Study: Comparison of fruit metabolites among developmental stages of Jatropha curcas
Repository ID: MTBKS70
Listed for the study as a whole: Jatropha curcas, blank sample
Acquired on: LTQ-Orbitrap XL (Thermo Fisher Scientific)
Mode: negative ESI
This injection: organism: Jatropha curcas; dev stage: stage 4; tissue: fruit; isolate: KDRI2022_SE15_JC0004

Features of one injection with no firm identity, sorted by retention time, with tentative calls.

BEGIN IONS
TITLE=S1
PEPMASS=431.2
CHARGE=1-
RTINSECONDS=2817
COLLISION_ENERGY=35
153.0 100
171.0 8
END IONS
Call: Best ion formula, uncertain: C21H36O7P-. This scan alone may not settle the call.

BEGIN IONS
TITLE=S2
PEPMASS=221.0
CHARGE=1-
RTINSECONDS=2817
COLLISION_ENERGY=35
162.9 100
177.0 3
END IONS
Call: Best ion formula, uncertain: C8H5Cl2O3-. The selected precursor is its M+2 isotope peak.

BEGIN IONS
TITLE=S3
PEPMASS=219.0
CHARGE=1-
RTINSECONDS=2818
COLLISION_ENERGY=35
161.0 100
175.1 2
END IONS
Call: Composition C8H5Cl2O3-; not identified further. This scan alone may not settle the call.

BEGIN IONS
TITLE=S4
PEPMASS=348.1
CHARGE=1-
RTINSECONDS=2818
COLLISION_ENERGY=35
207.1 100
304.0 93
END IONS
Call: Best ion formula, uncertain: C16H18N3O4S-. This scan alone may not settle the call.

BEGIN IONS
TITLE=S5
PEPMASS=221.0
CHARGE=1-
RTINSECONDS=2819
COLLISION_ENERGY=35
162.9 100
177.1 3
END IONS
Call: Composition C8H5Cl2O3-; not identified further. The selected precursor is its M+2 isotope peak.

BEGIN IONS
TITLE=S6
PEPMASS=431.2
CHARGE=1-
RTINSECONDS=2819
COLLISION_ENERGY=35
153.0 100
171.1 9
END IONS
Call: Best ion formula, uncertain: C21H36O7P-. This scan alone may not settle the call.

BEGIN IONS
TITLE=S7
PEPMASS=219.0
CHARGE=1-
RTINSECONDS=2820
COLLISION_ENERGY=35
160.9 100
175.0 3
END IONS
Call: Best ion formula, uncertain: C8H5Cl2O3-.

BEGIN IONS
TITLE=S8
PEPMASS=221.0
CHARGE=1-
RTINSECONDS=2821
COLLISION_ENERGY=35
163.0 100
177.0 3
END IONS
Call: Best ion formula, uncertain: C8H5Cl2O3-. The selected precursor is its M+2 isotope peak.

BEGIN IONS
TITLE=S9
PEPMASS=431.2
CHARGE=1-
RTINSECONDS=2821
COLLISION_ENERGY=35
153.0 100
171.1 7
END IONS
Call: A weak lead: LPA 18:3, C21H37O7P, [M-H]-. This scan alone may not settle the call. (p = 0.66)

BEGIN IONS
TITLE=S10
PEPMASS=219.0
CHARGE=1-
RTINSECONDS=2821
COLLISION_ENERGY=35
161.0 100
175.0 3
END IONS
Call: Best ion formula, uncertain: C8H5Cl2O3-. This scan alone may not settle the call.

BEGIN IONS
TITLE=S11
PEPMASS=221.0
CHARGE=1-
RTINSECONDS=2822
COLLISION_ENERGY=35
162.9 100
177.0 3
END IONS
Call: Composition C8H5Cl2O3-; not identified further. The selected precursor is its M+2 isotope peak.

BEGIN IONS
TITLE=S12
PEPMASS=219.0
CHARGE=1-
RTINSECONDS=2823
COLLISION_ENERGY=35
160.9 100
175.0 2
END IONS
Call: Composition C8H5Cl2O3-; not identified further. This scan alone may not settle the call.

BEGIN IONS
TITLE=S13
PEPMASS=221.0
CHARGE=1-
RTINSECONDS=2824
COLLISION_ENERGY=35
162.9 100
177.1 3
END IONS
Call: Composition C8H5Cl2O3-; not identified further. The selected precursor is its M+2 isotope peak.

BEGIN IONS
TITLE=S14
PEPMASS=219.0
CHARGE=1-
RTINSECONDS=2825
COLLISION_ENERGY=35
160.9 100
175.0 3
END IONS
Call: Composition C8H5Cl2O3-; not identified further. This scan alone may not settle the call.

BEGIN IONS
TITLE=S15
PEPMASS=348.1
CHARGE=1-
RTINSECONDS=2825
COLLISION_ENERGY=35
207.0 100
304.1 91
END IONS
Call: Best ion formula, uncertain: C16H18N3O4S-. This scan alone may not settle the call.

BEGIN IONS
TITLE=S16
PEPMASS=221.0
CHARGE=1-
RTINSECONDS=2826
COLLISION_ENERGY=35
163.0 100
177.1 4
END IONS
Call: Composition C8H5Cl2O3-; not identified further. The selected precursor is its M+2 isotope peak.

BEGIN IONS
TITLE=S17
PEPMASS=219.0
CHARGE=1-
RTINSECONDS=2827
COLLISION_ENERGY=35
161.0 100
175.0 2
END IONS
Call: Best ion formula, uncertain: C8H5Cl2O3-.

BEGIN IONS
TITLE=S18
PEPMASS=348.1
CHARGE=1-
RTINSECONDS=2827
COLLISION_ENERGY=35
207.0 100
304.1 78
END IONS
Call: [M-H]- of C16H19N3O4S; a weak lead is Ampicillin, CC1(C)SC2C(NC(=O)C(N)c3ccccc3)C(=O)N2C1C(=O)O or something close to it. This scan alone may not settle the call. (p = 0.68).
Structure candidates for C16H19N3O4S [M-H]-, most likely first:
0.68 Ampicillin, CC1(C)SC2C(NC(=O)C(N)c3ccccc3)C(=O)N2C1C(=O)O
0.03 Penicillin T, CC1(C)SC2C(NC(=O)Cc3ccc(N)cc3)C(=O)N2C1C(=O)O
0.29 none of these

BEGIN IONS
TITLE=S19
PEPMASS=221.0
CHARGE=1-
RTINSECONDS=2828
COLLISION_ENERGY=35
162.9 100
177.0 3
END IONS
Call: Tentatively 2,4-Dichlorophenoxyacetic acid, O=C(O)COc1ccc(Cl)cc1Cl (C8H6Cl2O3, [M-H]-). Likely class: Benzene and substituted derivatives. The selected precursor is its M+2 isotope peak. (p = 0.61)

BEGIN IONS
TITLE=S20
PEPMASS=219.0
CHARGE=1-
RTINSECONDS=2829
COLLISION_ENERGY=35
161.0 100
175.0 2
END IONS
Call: Best ion formula, uncertain: C8H5Cl2O3-.

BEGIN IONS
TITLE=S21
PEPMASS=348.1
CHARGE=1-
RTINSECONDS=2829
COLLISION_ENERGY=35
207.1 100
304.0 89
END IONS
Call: [M-H]- of C16H19N3O4S; a weak lead is Ampicillin, CC1(C)SC2C(NC(=O)C(N)c3ccccc3)C(=O)N2C1C(=O)O or something close to it. (p = 0.60).
Structure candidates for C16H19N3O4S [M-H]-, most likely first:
0.60 Ampicillin, CC1(C)SC2C(NC(=O)C(N)c3ccccc3)C(=O)N2C1C(=O)O
0.40 none of these

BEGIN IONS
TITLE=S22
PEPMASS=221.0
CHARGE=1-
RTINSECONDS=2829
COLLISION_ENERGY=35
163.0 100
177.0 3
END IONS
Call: Composition C8H5Cl2O3-; not identified further. The selected precursor is its M+2 isotope peak.
